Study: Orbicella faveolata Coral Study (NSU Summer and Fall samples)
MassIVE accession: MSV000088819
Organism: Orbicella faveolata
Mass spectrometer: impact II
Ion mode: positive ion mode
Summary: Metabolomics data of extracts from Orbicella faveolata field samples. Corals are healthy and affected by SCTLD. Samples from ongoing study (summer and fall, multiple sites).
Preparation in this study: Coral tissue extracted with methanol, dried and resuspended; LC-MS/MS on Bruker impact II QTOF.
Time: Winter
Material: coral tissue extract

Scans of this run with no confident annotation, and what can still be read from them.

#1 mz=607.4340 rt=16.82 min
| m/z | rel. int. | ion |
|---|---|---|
| 79.0536 | 25 | C6H7+ |
| 91.0540 | 32 | C7H7+ |
| 93.0699 | 28 | C7H9+ |
| 95.0850 | 41 | C7H11+ |
| 107.0855 | 28 | C8H11+ |
| 119.0850 | 39 | C9H11+ |
| 121.1011 | 27 | C9H13+ |
| 131.0853 | 30 | C10H11+ |
| 133.1011 | 43 | C10H13+ |
| 135.1157 | 26 |  |
| 145.1013 | 27 | C11H13+ |
| 147.1165 | 23 | C11H15+ |
| 159.1163 | 28 | C12H15+ |
| 161.1320 | 53 | C12H17+ |
| 173.1320 | 32 | C13H17+ |
| 175.1483 | 25 | C13H19+ |
| 184.0729 | 29 |  |
| 215.1795 | 28 | C16H23+ |
| 241.1956 | 28 | C18H25+ |
| 257.1893 | 40 | C18H25O+ |
| 331.2276 | 38 | C21H31O3+ |
| 333.2426 | 100 | C21H33O3+ |
Call: Ion formula probably C39H59O5+.

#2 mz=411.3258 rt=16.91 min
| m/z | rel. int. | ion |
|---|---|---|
| 81.0700 | 5 | C6H9+ |
| 145.1022 | 10 | C11H13+ |
| 173.0961 | 100 | C12H13O+ |
| 174.0992 | 14 |  |
| 175.1107 | 19 |  |
| 191.1069 | 78 | C12H15O2+ |
| 192.1101 | 13 |  |
| 213.1258 | 7 |  |
| 393.3175 | 18 |  |
| 411.3253 | 65 | precursor |
Call: Composition C28H43O2+; not identified further. Likely class: Steroids and steroid derivatives. This scan alone may not settle the call. Confidence 0.98.
Possible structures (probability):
Ergosterol peroxide, CC(C)C(C)C=CC(C)C1CCC2C1(C)CCC1C23C=CC2(CC(O)CCC12C)OO3 as [M+H-H2O]+: 0.23
C=C(CCC(C)C1CCC2C3=C(CCC21C)C1(C)CCC(O)CC1=CC3=O)C(C)C as [M+H]+ (in silico): 0.11
other: 0.66

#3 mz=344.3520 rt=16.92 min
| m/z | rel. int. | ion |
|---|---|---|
| 74.0598 | 26 | C3H8NO+ |
| 85.1009 | 2 | C6H13+ |
| 344.3518 | 100 | precursor |
Call: Likely formula C21H45NO2 ([M+H]+, ion C21H46NO2+). Confidence 0.99.
Possible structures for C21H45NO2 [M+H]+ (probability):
1-amino-3-octadecoxypropan-2-ol, CCCCCCCCCCCCCCCCCCOCC(O)CN: 0.11
2-amino-3-octadecoxypropan-1-ol, CCCCCCCCCCCCCCCCCCOCC(N)CO: 0.04
other: 0.85
